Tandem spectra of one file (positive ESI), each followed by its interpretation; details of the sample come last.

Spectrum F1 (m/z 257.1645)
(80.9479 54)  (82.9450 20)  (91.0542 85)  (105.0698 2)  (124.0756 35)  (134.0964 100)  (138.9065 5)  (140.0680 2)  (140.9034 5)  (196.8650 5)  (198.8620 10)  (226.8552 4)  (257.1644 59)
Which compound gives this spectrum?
C16H21N2O+; most likely C16H20N2O as [M+H]+. No structure assigned. (p = 0.84). Collision energy 30.
Peak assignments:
m/z 91.0542 C7H7+
m/z 124.0756 C7H10NO+
m/z 134.0964 C9H12N+
m/z 257.1644 C16H21N2O+ precursor

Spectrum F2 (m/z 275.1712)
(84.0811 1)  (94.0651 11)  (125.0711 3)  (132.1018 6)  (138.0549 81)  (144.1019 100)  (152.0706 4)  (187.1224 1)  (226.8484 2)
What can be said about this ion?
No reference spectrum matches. No formula scored well. By mass alone: 144.1019 C7H14NO2+, 138.0549 C7H8NO2+, 132.1018 C6H14NO2+, 94.0651 C6H8N+. Collision energy 30.

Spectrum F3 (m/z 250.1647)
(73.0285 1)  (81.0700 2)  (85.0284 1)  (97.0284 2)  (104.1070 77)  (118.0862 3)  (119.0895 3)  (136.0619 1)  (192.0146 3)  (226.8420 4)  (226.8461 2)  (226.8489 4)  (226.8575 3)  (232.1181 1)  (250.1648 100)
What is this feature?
C11H24NO5+; most likely C11H24NO5 as [M]+. No structure assigned. (p = 0.83). Collision energy 30.
Peak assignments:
m/z 104.1070 C5H14NO+
m/z 250.1648 C11H24NO5+ precursor
Candidates, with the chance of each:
0.15 CC1OC(OCC[N+](C)(C)C)C(O)C(O)C1O as [M]+ (in silico)
0.09 5-aminopentyl alpha-rhamnoside, CC1OC(OCCCCCN)C(O)C(O)C1O as [M+H]+
0.76 not listed

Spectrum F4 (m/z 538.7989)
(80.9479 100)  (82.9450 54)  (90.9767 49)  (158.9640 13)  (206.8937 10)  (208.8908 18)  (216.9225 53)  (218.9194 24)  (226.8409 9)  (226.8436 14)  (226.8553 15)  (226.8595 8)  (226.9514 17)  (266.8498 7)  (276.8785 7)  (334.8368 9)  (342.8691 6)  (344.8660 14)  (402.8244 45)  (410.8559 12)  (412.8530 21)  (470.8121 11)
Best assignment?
Reads as inorganic or metal-containing ion. (p = 0.80). Collision energy 30.

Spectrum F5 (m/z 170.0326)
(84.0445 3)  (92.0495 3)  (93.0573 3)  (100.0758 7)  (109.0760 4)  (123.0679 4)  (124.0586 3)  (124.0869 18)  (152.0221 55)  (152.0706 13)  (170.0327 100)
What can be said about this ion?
Likely Creatine, CN(CC(=O)O)C(=N)N (C4H9N3O2, [M+K]+). This ion alone may not settle the call. (p = 0.80). Collision energy 30.
Peak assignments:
m/z 84.0445 C4H6NO+
m/z 152.0221 C4H7KN3O+
m/z 170.0327 C4H9KN3O2+ precursor

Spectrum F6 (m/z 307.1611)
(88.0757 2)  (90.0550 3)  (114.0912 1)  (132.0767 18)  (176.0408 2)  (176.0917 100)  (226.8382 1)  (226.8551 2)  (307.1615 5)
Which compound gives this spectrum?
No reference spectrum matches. Ranked ion formulas (unconfirmed): C11H23N4O6+ 0.75. Top candidate: [M+H]+ of C11H22N4O6. If C11H23N4O6+: main product ions: 176.0917 C7H14NO4+, 132.0767 C4H10N3O2+. Collision energy 30.

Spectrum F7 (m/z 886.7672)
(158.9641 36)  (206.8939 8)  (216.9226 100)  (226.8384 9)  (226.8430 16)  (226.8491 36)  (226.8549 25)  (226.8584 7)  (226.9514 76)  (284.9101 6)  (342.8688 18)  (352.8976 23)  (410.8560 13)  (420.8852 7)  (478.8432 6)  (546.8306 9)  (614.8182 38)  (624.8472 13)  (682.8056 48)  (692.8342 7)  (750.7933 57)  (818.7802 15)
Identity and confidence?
Likely salt cluster ion: C11H11O22Cl2Na14+. (p = 0.57). Collision energy 30.

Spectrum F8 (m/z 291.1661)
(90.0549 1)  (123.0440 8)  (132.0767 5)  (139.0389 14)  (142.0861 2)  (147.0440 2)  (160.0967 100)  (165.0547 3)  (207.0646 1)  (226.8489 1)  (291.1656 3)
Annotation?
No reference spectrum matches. Ranked ion formulas (unconfirmed): C11H23N4O5+ 0.76. Top candidate: [M+H]+ of C11H22N4O5. If C11H23N4O5+: main product ions: 160.0967 C7H14NO3+, 139.0389 C7H7O3+, 132.0767 C4H10N3O2+, 123.0440 C7H7O2+. Collision energy 30.

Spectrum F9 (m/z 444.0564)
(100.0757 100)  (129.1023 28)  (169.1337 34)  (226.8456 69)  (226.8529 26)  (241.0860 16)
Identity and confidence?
Reads as inorganic or metal-containing ion. This scan alone may not settle the call. (p = 0.78). Collision energy 30.

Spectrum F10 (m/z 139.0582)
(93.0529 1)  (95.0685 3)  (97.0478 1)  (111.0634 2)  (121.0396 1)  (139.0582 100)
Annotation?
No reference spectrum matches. No formula scored well. Losses from the precursor: CO to 111.0634, C2H2O to 97.0478, CO2 to 95.0685, CH2O2 to 93.0529. Collision energy 30.

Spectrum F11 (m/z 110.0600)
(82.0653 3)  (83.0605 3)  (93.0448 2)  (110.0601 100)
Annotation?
The ion is C6H8NO+. May be an in-source fragment. Collision energy 30.

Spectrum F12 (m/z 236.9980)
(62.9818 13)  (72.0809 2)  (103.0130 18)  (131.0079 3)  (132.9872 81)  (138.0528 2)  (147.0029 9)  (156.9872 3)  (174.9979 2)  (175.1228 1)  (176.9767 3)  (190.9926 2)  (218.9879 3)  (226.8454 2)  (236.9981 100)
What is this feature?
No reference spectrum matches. Ranked ion formulas (unconfirmed): C7H10O5PS+ 0.14. Collision energy 30.

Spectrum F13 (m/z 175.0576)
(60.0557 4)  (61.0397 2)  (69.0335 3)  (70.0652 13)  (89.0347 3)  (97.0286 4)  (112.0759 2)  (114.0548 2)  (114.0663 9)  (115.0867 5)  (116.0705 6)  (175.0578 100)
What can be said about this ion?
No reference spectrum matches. No formula scored well. By mass alone: 114.0663 C4H8N3O+, 70.0652 C4H8N+. Collision energy 30.

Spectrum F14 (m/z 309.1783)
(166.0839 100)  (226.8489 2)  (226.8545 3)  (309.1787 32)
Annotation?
Ion formula probably C14H26N2NaO4+. (p = 0.60). Collision energy 30.
Peak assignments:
m/z 166.0839 C7H13NNaO2+
m/z 309.1787 C14H26N2NaO4+ precursor

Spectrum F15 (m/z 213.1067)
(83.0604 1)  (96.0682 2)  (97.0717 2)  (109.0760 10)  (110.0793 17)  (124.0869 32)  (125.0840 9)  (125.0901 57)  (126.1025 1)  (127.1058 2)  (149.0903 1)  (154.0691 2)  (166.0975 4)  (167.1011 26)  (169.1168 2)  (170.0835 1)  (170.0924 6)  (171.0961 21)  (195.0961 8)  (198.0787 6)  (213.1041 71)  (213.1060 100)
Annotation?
Ion formula probably C9H14N3O3+. The selected precursor is its M+1 isotope peak. Collision energy 30.
